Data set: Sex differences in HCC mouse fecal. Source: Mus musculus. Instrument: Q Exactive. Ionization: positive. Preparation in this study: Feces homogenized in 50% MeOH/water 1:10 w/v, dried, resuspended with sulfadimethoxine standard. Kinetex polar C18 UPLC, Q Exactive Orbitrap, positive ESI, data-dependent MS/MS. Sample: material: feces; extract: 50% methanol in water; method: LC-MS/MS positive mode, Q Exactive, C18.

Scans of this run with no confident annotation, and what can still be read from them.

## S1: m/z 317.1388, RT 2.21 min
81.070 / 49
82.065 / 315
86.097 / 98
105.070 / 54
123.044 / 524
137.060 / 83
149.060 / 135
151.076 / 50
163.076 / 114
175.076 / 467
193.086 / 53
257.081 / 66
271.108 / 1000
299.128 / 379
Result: Mass differences fit H2O to 299.128. Small ions: 137.060 C8H9O2+, 123.044 C7H7O2+, 105.070 C8H9+, 86.097 C5H12N+, 82.065 C5H8N+. Formula: undetermined. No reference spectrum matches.

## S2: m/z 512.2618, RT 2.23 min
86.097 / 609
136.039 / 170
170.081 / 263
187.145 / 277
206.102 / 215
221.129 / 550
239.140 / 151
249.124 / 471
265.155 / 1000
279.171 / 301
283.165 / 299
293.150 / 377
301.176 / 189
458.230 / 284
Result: Mass differences fit 3 H2O to 458.230. Small ions: 170.081 C8H12NO3+, 86.097 C5H12N+. Formula: undetermined. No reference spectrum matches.

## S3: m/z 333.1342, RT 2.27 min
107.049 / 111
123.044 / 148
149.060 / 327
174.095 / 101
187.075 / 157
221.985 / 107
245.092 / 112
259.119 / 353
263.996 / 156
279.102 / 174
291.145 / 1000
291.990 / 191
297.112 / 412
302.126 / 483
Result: Reads as metal adduct ion. (p = 0.52)

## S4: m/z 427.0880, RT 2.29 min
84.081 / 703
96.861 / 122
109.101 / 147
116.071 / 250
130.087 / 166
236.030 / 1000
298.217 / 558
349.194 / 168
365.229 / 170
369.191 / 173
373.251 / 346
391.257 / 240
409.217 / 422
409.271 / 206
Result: Small ions: 130.087 C6H12NO2+, 116.071 C5H10NO2+, 109.101 C8H13+, 84.081 C5H10N+. Formula: undetermined. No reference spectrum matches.

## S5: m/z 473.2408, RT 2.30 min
84.081 / 22 C5H10N+
86.097 / 23 C5H12N+
97.076 / 42 C5H9N2+
107.049 / 29 C7H7O+
114.103 / 351 C5H12N3+
131.129 / 152 C5H15N4+
213.124 / 48 C10H17N2O3+
255.102 / 148 C16H15O3+
297.113 / 196 C18H17O4+ (loss of C6H16N4O2)
315.122 / 53 C16H17N3O4+•
325.108 / 40 C19H17O5+ (loss of C5H16N4O)
414.191 / 42 C23H28NO6+ (loss of CH5N3)
456.212 / 42
473.240 / 1000 C24H33N4O6+ precursor
Result: C24H33N4O6+; most likely C24H32N4O6 as [M+H]+. No structure assigned. (p = 0.89)

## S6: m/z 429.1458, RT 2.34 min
84.081 / 56 C5H10N+
86.097 / 73 C5H12N+
142.087 / 83 C7H12NO2+
159.059 / 130 C6H11N2OS+
184.098 / 136 C9H14NO3+
251.139 / 205 C13H19N2O3+ (loss of C2H11O5PS)
261.127 / 242 C11H21N2O3S+ (loss of C4H9O5P)
331.169 / 1000 C15H27N2O4S+ (loss of H3PO4)
340.229 / 88
357.257 / 132
375.267 / 152
393.278 / 171
411.237 / 200
411.288 / 141
Result: C15H30N2O8PS+; most likely C15H29N2O8PS as [M+H]+. No structure assigned. Class: Carboxylic acids and derivatives. This scan alone may not settle the call. (p = 0.90).
Structure candidates for C15H29N2O8PS [M+H]+, most likely first: butanoyl-4'-phosphopantetheine, CCCC(=O)SCCNC(=O)CCNC(=O)C(O)C(C)(C)COP(=O)(O)O: 0.43; something else: 0.57

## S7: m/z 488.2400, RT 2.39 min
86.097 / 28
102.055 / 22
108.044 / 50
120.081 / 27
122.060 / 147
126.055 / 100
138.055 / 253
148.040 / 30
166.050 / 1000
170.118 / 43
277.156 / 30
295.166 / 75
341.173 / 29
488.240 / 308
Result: Tentative formulas, best first: C25H34N3O7+ (score 0.54, explains 96%). Top candidate: [M+H]+ of C25H33N3O7. Assuming C25H34N3O7+: main product ions: 295.166 C15H23N2O4+, 170.118 C9H16NO2+, 166.050 C8H8NO3+, 138.055 C7H8NO2+, 126.055 C6H8NO2+, 122.060 C7H8NO+, 108.044 C6H6NO+. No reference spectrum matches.

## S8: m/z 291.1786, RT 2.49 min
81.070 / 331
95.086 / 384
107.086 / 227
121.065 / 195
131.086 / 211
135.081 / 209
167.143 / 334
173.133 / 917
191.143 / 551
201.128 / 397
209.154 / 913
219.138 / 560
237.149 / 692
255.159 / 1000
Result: Small ions: 173.133 C13H17+, 167.143 C11H19O+, 135.081 C9H11O+, 131.086 C10H11+, 121.065 C8H9O+, 107.086 C8H11+, 95.086 C7H11+, 81.070 C6H9+. Formula: undetermined. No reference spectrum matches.

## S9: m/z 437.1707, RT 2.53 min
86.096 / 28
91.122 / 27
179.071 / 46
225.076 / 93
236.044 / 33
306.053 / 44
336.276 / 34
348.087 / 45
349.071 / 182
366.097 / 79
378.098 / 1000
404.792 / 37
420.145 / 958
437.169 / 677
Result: Mass differences fit NH3 to 420.145, C3H9N to 378.098. Tentative formulas, best first: C24H25N2O6+ (score 0.72, explains 84%); C16H29N4O8S+ (score 0.22, explains 84%). Assuming C24H25N2O6+: assigned ions: 420.145 C24H22NO6+, 378.098 C21H16NO6+, 366.097 C20H16NO6+, 349.071 C20H13O6+, 348.087 C20H14NO5+, 225.076 C11H13O5+, 179.071 C10H11O3+. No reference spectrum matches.

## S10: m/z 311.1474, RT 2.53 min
81.070 / 71 C6H9+
95.086 / 41 C7H11+
99.081 / 48 C6H11O+
105.070 / 53 C8H9+
107.086 / 34 C8H11+
125.096 / 39 C8H13O+ (loss of C6H11NaO5)
133.102 / 46 C10H13+ (loss of C4H11NaO6)
145.101 / 44 C11H13+ (loss of C3H11NaO6)
229.051 / 63
235.169 / 48
257.191 / 37
275.201 / 178
293.211 / 57
311.147 / 1000 C14H24NaO6+ precursor
Result: C14H24NaO6+; most likely C14H24O6 as [M+Na]+. No structure assigned. Another ion of the same compound would help confirm this. (p = 0.87)

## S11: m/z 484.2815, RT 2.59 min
107.049 / 111 C7H7O+
110.071 / 99 C5H8N3+
113.107 / 32
114.091 / 77 C6H12NO+
149.060 / 40 C9H9O2+
156.077 / 74 C6H10N3O2+
171.149 / 47 C9H19N2O+
205.134 / 76 C12H17N2O+
206.118 / 1000 C12H16NO2+
277.192 / 216 C16H25N2O2+
318.218 / 864 C18H28N3O2+ (loss of C9H10O3)
319.202 / 91 C18H27N2O3+ (loss of C9H11NO2)
336.229 / 303 C18H30N3O3+ (loss of C9H8O2)
438.297 / 37
Result: [M+H]+ of C27H37N3O5; best candidate, uncertain: CC(=O)NCCCCN(CCCNC(=O)CCc1ccc(O)cc1)C(=O)CCc1ccc(O)cc1. Class: Phenols. (p = 0.66).
Structure candidates for C27H37N3O5 [M+H]+, most likely first: CC(=O)NCCCCN(CCCNC(=O)CCc1ccc(O)cc1)C(=O)CCc1ccc(O)cc1: 0.66; something else: 0.34

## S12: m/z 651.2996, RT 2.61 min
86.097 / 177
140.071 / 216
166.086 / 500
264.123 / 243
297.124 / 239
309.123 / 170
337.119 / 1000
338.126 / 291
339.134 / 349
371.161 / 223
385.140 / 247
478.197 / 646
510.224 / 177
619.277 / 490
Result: Small ions: 140.071 C7H10NO2+, 86.097 C5H12N+. Formula: undetermined. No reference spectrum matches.

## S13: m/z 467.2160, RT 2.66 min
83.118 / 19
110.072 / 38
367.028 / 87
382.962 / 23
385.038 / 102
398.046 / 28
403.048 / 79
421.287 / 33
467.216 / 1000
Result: Ion formula C24H32N2NaO6+; adduct and structure open. Another ion of the same compound would help confirm this.

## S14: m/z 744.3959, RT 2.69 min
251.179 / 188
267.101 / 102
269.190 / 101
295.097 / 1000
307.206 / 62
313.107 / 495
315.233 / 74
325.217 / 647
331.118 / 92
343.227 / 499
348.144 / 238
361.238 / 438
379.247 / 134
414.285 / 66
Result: Tentative formulas, best first: C40H58NO12+ (score 0.62, explains 87%). Top candidate: [M+H]+ of C40H57NO12. Assuming C40H58NO12+: fragments: 414.285 C22H40NO6+, 379.247 C22H35O5+, 361.238 C22H33O4+, 348.144 C18H22NO6+, 343.227 C22H31O3+, 331.118 C18H19O6+, 325.217 C22H29O2+, 315.233 C21H31O2+, 313.107 C18H17O5+, 307.206 C22H27O+, 295.097 C18H15O4+, 269.190 C19H25O+, 251.179 C19H23+. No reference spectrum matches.

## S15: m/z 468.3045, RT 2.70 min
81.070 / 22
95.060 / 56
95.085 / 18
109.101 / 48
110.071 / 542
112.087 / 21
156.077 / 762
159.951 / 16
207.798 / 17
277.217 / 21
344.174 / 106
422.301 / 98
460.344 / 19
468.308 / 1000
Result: Small ions: 156.077 C6H10N3O2+, 110.071 C5H8N3+, 109.101 C8H13+, 95.060 C5H7N2+. Tentative formulas, best first: C19H42N5O8+ (score 0.09, explains 70%). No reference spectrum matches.

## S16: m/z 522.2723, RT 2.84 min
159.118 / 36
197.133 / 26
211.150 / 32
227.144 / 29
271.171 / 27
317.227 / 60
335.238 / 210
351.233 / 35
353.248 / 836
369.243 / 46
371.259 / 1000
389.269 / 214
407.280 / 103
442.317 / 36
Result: Ion formula C24H44NO9S+; adduct and structure open.

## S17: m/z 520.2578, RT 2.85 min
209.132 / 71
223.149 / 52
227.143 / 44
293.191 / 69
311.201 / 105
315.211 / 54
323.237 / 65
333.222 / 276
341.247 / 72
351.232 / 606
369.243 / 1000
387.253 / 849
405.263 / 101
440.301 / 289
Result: Mass differences fit SO3 to 440.301. Tentative formulas, best first: C27H39ClN3O5+ (score 0.09, explains 90%). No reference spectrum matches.

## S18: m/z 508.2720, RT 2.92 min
116.071 / 41 C5H10NO2+
155.086 / 108 C12H11+
157.101 / 41 C12H13+
169.101 / 43 C13H13+
173.096 / 107 C12H13O+
183.117 / 54 C14H15+
197.134 / 41
209.133 / 40
210.140 / 47
311.201 / 283 C21H27O2+ (loss of C6H15NO4S)
351.233 / 109 C24H31O2+ (loss of C3H11NO4S)
355.265 / 41
369.243 / 1000 C24H33O3+ (loss of C3H9NO3S)
387.254 / 929 C24H35O4+ (loss of C3H7NO2S)
Result: Tentative composition C27H42NO6S+. (p = 0.67)

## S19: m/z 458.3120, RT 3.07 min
195.116 / 50 C15H15+
209.133 / 151 C16H17+
213.128 / 34
223.149 / 54 C17H19+
227.143 / 68 C16H19O+
228.049 / 36
235.148 / 35
250.172 / 38
315.211 / 85
333.222 / 297
351.233 / 552
369.243 / 1000 C24H33O3+ (loss of H11NO4)
387.254 / 359 C24H35O4+ (loss of H9NO3)
405.263 / 77 C24H37O5+ (loss of 2 H2O + NH3)
Result: C24H44NO7+; most likely C24H40O7 as [M+NH4]+. No structure assigned. Class: Steroids and steroid derivatives. (p = 0.71).
Structure candidates for C24H40O7 [M+NH4]+, most likely first: CC(CCC(=O)O)C1CCC2C3C(O)CC4CC(O)CC(O)(O)C4(C)C3CC(O)C12C: 0.14; CC(CCC(=O)O)C1CCC2C3C(O)C(O)C4CC(O)(O)CCC4(C)C3CC(O)C12C: 0.05; CC(CCC(=O)O)C1CCC2C3C(O)C(O)C4CC(O)C(O)CC4(C)C3CC(O)C12C (in silico): 0.05; something else: 0.76

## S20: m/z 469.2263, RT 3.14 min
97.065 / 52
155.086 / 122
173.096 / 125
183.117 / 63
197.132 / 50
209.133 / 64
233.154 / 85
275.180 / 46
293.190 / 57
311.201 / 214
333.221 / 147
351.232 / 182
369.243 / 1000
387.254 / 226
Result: Small ions: 155.086 C12H11+, 97.065 C6H9O+. Formula: undetermined. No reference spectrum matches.

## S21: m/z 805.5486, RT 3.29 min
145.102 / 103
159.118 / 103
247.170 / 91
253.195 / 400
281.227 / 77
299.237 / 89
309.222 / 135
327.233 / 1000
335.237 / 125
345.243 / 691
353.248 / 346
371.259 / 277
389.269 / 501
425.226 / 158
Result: Small ions: 159.118 C12H15+, 145.102 C11H13+. Formula: undetermined. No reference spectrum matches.

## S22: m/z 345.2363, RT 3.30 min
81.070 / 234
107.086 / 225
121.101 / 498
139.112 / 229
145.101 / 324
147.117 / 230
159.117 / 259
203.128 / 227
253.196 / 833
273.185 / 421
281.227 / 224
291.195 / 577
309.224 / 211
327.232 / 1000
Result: Small ions: 159.117 C12H15+, 147.117 C11H15+, 145.101 C11H13+, 139.112 C9H15O+, 121.101 C9H13+, 107.086 C8H11+, 81.070 C6H9+. Formula: undetermined. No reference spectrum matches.

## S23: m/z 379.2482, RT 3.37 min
143.086 / 49 C11H11+
169.101 / 130 C13H13+
195.117 / 48 C15H15+ (loss of C7H20O5)
197.133 / 63 C15H17+ (loss of C7H18O5)
217.122 / 84 C14H17O2+ (loss of C8H18O3)
243.138 / 316
251.180 / 1000 C19H23+ (loss of C3H12O5)
257.154 / 71
269.154 / 63
269.190 / 163 C19H25O+ (loss of C3H10O4)
279.211 / 80 C21H27+ (loss of CH8O5)
297.222 / 140 C21H29O+ (loss of CH6O4)
325.217 / 302 C22H29O2+ (loss of 3 H2O)
343.228 / 93 C22H31O3+ (loss of 2 H2O)
Result: C22H35O5+; most likely C22H34O5 as [M+H]+. No structure assigned. Class: Steroids and steroid derivatives. (p = 0.70)

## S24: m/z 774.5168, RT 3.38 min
169.101 / 48 C13H13+
217.123 / 48 C14H17O2+
243.138 / 266 C16H19O2+
251.180 / 1000 C19H23+
257.155 / 46 C17H21O2+
269.190 / 172 C19H25O+
279.209 / 67
287.201 / 82 C19H27O2+
297.222 / 111 C21H29O+
325.217 / 609 C22H29O2+
342.251 / 50
343.227 / 442 C22H31O3+
361.238 / 312 C22H33O4+
379.250 / 48
Result: Tentative composition C44H72NO10+. Another ion of the same compound would help confirm this. (p = 0.84)

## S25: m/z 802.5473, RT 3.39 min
243.137 / 125 C16H19O2+
251.179 / 225 C19H23+
325.217 / 128 C22H29O2+
343.225 / 121
352.235 / 183
353.248 / 272 C24H33O2+
370.245 / 172 C16H36NO8+
371.258 / 247 C24H35O3+
387.254 / 138 C24H35O4+
389.268 / 196 C24H37O4+
406.268 / 134
423.212 / 245 C33H27+
424.215 / 243
424.307 / 1000 C24H42NO5+
Result: Tentatively CC(CC(=O)O)C1CCC2C3C(=O)CC4CC(O)CCC4(C)C3CC(O)C12C or a related isomer (C23H36O5, [2M+NH4]+). Class: Steroids and steroid derivatives. Another ion of the same compound would help confirm this. (p = 0.50)

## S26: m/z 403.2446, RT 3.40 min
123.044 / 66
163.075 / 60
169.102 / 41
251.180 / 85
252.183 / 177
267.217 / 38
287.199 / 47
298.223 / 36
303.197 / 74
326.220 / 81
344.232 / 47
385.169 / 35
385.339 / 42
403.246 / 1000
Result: Small ions: 169.102 C13H13+, 123.044 C7H7O2+. Tentative formulas, best first: C19H35N2O7+ (score 0.17, explains 51%). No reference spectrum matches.

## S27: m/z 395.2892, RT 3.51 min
81.070 / 137 C6H9+
87.092 / 550 C4H11N2+
88.076 / 167 C4H10NO+
147.080 / 103 C10H11O+
163.076 / 100 C10H11O2+
175.076 / 105 C11H11O2+
245.190 / 206 C17H25O+ (loss of C5H14N2O3)
273.185 / 102
330.243 / 503 C21H32NO2+ (loss of CH7NO2)
359.270 / 878 C22H35N2O2+ (loss of 2 H2O)
360.254 / 165 C22H34NO3+ (loss of H2O + NH3)
377.210 / 105
377.280 / 1000 C22H37N2O3+ (loss of H2O)
395.291 / 398 C22H39N2O4+ precursor
Result: C22H39N2O4+; most likely C22H38N2O4 as [M+H]+. No structure assigned. (p = 0.80)

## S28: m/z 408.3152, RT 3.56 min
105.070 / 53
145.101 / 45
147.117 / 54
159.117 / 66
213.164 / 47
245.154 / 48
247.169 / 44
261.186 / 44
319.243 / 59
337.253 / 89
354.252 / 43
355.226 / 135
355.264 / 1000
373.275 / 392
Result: Small ions: 159.117 C12H15+, 147.117 C11H15+, 105.070 C8H9+. Formula: undetermined. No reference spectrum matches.

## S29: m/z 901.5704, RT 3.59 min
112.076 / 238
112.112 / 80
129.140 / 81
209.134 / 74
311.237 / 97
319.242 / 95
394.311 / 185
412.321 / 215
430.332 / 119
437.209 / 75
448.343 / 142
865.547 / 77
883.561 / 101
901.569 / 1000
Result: Mass differences fit H2O to 883.561. Small ions: 112.112 C7H14N+, 112.076 C6H10NO+. Formula: undetermined. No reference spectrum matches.
